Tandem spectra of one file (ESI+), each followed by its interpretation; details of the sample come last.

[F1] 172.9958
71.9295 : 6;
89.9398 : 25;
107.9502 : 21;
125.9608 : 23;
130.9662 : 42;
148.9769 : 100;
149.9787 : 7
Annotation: Likely inorganic or metal-containing ion. (p = 0.80). Elutes at 4.0 min.

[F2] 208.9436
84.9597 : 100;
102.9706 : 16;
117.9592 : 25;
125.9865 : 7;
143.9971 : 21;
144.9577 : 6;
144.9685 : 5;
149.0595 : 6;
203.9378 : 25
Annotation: Likely inorganic or metal-containing ion. (p = 0.80). Elutes at 4.0 min.

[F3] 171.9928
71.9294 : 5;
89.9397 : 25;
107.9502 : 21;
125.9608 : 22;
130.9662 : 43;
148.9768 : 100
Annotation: Likely inorganic or metal-containing ion. (p = 0.80). Elutes at 4.0 min.

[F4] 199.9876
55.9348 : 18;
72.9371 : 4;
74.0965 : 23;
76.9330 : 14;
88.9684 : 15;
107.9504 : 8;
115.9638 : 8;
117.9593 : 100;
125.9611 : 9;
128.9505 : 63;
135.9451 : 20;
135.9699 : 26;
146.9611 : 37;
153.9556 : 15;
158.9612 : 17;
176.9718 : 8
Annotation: Likely inorganic or metal-containing ion. (p = 0.80). Elutes at 4.1 min.

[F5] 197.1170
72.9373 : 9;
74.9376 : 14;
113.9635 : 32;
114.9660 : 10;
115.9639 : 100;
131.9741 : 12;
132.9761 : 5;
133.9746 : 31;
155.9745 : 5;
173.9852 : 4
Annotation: Likely inorganic or metal-containing ion. (p = 0.80). Elutes at 4.1 min.

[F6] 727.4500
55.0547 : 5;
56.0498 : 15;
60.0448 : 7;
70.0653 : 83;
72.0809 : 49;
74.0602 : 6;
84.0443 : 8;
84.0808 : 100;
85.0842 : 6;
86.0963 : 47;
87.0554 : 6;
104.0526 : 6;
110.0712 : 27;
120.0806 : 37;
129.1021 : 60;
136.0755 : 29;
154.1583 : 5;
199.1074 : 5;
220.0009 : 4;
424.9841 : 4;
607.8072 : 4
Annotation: By mass alone: 136.0755 C8H10NO+, 129.1021 C6H13N2O+, 120.0806 C8H10N+, 110.0712 C5H8N3+, 87.0554 C3H7N2O+, 86.0963 C5H12N+, 84.0808 C5H10N+, 84.0443 C4H6NO+, 74.0602 C3H8NO+, 72.0809 C4H10N+, 70.0653 C4H8N+, 60.0448 C2H6NO+, 56.0498 C3H6N+. Possible markers: 136.0755 (tyrosine immonium), 120.0806 (phenylalanine immonium), 110.0712 (histidine immonium). No confident formula. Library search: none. Elutes at 4.2 min.

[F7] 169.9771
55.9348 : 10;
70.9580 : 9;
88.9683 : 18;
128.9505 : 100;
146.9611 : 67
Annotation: Likely inorganic or metal-containing ion. (p = 0.80). Elutes at 4.2 min.

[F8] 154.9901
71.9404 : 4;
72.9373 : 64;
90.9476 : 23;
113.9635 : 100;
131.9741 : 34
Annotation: Likely inorganic or metal-containing ion. (p = 0.80). Elutes at 4.3 min.

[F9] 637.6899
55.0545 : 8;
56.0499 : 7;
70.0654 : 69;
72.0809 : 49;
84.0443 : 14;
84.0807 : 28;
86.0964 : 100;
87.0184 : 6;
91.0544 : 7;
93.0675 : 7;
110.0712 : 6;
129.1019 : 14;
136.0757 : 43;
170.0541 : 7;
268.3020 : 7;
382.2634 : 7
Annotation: By mass alone: 136.0757 C8H10NO+, 129.1019 C6H13N2O+, 110.0712 C5H8N3+, 91.0544 C7H7+, 86.0964 C5H12N+, 84.0807 C5H10N+, 84.0443 C4H6NO+, 72.0809 C4H10N+, 70.0654 C4H8N+, 56.0499 C3H6N+, 55.0545 C4H7+. Possible markers: 136.0757 (tyrosine immonium), 86.0964 (leucine or isoleucine immonium), 84.0807 (lysine or pipecolate immonium). No confident formula. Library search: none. Elutes at 4.3 min.

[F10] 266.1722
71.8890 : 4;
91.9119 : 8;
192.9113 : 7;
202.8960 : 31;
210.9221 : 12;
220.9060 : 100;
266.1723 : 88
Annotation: Likely inorganic or metal-containing ion. (p = 0.80). Elutes at 4.3 min.

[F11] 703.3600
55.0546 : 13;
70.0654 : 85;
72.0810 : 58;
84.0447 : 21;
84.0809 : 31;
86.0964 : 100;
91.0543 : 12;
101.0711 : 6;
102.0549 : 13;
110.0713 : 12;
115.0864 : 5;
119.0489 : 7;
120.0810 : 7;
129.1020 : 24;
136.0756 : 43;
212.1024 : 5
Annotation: By mass alone: 136.0756 C8H10NO+, 129.1020 C6H13N2O+, 120.0810 C8H10N+, 115.0864 C5H11N2O+, 110.0713 C5H8N3+, 102.0549 C4H8NO2+, 101.0711 C4H9N2O+, 91.0543 C7H7+, 86.0964 C5H12N+, 84.0809 C5H10N+, 84.0447 C4H6NO+, 72.0810 C4H10N+, 70.0654 C4H8N+, 55.0546 C4H7+. Possible markers: 136.0756 (tyrosine immonium), 86.0964 (leucine or isoleucine immonium), 84.0809 (lysine or pipecolate immonium). No confident formula. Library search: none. Elutes at 4.3 min.

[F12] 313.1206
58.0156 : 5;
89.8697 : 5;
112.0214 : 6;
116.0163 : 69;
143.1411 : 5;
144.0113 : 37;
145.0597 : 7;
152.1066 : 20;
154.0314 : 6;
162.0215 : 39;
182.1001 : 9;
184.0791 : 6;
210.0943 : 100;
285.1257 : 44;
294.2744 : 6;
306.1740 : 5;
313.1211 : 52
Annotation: Neutral losses: CO to 285.1257. By mass alone: 152.1066 C9H14NO+. Ranked ion formulas (unconfirmed): C14H21N2O4S+, score 0.38. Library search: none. Elutes at 4.3 min.

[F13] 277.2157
67.0546 : 21 C5H7+;
69.0701 : 6 C5H9+;
79.0544 : 20 C6H7+;
81.0699 : 20 C6H9+;
93.0695 : 37 C7H9+;
95.0855 : 11 C7H11+;
99.0801 : 6 C6H11O+;
103.0785 : 5;
105.0696 : 8 C8H9+;
107.0856 : 19 C8H11+;
109.1012 : 7 C8H13+;
118.1312 : 5;
119.0850 : 7 C9H11+;
121.1012 : 8 C9H13+;
133.1011 : 12 C10H13+;
135.1166 : 9 C10H15+;
147.1172 : 7 C11H15+;
149.1324 : 9 C11H17+;
161.1322 : 9 C12H17+;
165.1269 : 7 C11H17O+;
186.1687 : 5;
253.8809 : 7;
259.2043 : 6;
277.2155 : 100 precursor
Annotation: Probably FA 18:3;O, C18H30O3, as [M+H-H2O]+. (p = 0.70). Elutes at 4.4 min.

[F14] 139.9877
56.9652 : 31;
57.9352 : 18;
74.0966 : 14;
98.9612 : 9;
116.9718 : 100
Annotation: Likely inorganic or metal-containing ion. (p = 0.80). Elutes at 4.4 min.

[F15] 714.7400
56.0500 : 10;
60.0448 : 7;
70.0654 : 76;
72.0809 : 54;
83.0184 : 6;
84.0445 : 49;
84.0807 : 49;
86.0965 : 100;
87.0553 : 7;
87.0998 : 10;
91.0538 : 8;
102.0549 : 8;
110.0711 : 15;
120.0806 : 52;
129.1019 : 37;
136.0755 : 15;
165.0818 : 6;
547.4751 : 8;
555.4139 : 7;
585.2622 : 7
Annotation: By mass alone: 136.0755 C8H10NO+, 129.1019 C6H13N2O+, 120.0806 C8H10N+, 110.0711 C5H8N3+, 102.0549 C4H8NO2+, 91.0538 C7H7+, 87.0553 C3H7N2O+, 86.0965 C5H12N+, 84.0807 C5H10N+, 84.0445 C4H6NO+, 72.0809 C4H10N+, 70.0654 C4H8N+, 60.0448 C2H6NO+, 56.0500 C3H6N+. Possible markers: 136.0755 (tyrosine immonium), 120.0806 (phenylalanine immonium), 110.0711 (histidine immonium). No confident formula. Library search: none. Elutes at 4.5 min.

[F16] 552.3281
86.0965 : 15 C5H12N+;
104.1069 : 44 C5H14NO+;
184.0732 : 100 C5H15NO4P+
Annotation: Tentatively the lipid LPC 18:2;O2 (C26H50NO9P, [M+H]+). (p = 0.91). Elutes at 4.5 min.

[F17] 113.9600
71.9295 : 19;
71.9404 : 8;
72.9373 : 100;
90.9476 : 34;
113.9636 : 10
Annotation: Likely inorganic or metal-containing ion. (p = 0.80). Elutes at 4.5 min.

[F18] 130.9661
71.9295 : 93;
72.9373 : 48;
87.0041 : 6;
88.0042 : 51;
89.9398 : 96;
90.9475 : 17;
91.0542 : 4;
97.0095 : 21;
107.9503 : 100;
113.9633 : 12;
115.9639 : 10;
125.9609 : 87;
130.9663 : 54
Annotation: Likely inorganic or metal-containing ion. (p = 0.80). Elutes at 4.5 min.

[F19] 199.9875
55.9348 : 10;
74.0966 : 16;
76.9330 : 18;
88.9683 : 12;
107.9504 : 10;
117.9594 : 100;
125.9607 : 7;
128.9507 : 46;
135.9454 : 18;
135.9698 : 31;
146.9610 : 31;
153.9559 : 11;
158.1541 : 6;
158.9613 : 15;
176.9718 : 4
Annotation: Likely inorganic or metal-containing ion. (p = 0.80). Elutes at 4.6 min.

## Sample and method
Organism: Mus musculus
Acquired on: Q Exactive
Material: uterus
Sex: female
Method: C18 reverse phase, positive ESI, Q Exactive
Extract: methanol-water (1:1)
Study: ABX 3D Mouse Plates 17-21
